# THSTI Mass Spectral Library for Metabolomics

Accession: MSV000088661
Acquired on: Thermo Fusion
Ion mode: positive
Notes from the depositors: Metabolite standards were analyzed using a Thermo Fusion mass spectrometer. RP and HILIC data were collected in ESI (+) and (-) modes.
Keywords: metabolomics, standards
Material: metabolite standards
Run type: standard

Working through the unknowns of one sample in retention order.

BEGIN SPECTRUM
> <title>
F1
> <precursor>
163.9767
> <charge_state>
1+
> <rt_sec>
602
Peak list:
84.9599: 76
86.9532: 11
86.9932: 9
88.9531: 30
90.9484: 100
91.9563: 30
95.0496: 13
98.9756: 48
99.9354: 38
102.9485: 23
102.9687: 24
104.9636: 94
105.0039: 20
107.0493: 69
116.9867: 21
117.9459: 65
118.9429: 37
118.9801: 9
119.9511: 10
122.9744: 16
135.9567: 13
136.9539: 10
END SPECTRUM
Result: Likely inorganic or metal-containing ion.

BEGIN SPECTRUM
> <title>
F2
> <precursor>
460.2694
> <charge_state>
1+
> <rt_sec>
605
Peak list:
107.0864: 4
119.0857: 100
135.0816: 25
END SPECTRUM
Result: Composition C26H38NO6+; not identified further. This scan alone may not settle the call.

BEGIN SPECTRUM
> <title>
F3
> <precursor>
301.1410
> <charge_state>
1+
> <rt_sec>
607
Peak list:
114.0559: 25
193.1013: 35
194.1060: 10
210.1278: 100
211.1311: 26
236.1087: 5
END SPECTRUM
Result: Composition C16H22NaO4+; not identified further. This scan alone may not settle the call. Much of the strong signal is not assigned to this ion.

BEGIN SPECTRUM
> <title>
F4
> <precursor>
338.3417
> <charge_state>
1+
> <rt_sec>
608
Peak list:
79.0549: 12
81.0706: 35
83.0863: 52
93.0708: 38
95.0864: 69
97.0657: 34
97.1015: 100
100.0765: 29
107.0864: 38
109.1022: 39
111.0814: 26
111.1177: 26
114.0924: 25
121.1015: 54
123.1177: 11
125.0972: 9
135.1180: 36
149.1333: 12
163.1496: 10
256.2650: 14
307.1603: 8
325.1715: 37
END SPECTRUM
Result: Likely formula C22H43NO ([M+H]+, ion C22H44NO+). Likely class: Fatty Acyls.

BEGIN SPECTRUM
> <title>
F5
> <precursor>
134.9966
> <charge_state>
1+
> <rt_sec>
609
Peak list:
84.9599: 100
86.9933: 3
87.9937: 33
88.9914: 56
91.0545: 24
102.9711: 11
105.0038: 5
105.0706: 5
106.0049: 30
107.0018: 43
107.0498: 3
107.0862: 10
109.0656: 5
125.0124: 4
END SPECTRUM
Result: Probably not a sample metabolite as such: calcium adduct ion, CaC2H7O4+.

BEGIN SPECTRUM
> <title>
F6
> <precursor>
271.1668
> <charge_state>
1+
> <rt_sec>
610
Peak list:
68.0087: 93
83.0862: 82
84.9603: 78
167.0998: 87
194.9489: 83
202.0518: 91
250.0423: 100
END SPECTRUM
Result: Composition C16H24NaO2+; not identified further. This ion alone may not settle the call.

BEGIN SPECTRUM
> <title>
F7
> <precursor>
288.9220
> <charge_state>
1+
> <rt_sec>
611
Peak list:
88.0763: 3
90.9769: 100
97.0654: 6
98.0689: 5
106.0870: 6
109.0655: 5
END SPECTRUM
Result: Likely inorganic or metal-containing ion. This scan alone may not settle the call.

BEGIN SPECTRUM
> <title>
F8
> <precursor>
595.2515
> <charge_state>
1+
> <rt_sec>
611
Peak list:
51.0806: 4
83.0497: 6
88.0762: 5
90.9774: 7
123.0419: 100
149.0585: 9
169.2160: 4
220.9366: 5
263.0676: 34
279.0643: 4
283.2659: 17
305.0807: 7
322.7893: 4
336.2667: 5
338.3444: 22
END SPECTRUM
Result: Best ion formula, uncertain: C31H40NaO10+.

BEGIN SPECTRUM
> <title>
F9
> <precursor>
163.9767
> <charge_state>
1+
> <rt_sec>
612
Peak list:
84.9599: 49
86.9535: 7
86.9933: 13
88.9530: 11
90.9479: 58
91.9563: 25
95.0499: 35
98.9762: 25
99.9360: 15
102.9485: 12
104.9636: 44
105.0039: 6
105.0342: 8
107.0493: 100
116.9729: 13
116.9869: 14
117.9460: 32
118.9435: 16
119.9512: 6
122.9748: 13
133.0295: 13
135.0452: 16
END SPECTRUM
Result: Likely inorganic or metal-containing ion.

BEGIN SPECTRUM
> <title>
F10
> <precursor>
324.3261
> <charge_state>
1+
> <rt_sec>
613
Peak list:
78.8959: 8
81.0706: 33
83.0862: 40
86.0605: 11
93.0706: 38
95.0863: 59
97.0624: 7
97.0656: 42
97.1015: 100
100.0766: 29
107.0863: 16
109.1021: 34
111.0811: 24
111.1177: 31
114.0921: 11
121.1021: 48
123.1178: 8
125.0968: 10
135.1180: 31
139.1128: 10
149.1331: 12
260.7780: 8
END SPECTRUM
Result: Tentatively the lipid FA 21:1 amide (C21H41NO, [M+H]+).

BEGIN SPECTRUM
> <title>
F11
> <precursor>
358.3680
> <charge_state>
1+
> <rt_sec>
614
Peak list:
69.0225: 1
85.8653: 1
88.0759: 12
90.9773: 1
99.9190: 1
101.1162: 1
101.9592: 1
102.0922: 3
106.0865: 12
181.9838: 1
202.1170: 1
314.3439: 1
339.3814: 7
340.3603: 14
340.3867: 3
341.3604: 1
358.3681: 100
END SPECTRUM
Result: Composition C22H48NO2+; not identified further. This scan alone may not settle the call.

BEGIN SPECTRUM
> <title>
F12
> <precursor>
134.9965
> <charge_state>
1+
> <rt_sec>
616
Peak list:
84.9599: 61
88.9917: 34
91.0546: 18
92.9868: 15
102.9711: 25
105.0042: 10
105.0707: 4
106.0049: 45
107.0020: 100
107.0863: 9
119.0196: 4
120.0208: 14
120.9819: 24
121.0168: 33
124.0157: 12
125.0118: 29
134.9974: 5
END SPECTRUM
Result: Probably not a sample metabolite as such: calcium adduct ion, CaC2H7O4+.

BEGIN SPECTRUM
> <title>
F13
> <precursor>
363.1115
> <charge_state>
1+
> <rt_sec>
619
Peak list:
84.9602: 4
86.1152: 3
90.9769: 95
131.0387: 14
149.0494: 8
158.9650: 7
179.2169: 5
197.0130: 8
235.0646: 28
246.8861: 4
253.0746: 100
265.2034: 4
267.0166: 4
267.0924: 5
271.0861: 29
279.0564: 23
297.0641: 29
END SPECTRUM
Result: Likely metal adduct ion.

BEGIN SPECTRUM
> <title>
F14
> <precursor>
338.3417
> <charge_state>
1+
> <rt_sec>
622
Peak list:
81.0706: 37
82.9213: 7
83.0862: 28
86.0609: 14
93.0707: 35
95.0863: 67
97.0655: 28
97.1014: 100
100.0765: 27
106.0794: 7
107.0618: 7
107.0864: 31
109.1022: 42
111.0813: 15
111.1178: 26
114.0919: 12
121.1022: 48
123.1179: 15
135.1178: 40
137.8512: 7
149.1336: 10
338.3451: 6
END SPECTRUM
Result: Likely formula C22H43NO ([M+H]+, ion C22H44NO+). Likely class: Fatty Acyls.

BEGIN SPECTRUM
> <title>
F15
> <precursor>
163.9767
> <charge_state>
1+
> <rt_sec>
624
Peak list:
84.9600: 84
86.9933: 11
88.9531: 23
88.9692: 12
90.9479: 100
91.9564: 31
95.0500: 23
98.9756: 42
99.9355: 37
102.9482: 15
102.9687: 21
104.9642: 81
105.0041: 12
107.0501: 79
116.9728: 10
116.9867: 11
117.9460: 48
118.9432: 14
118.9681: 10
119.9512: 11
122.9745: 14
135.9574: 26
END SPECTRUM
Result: Likely inorganic or metal-containing ion.
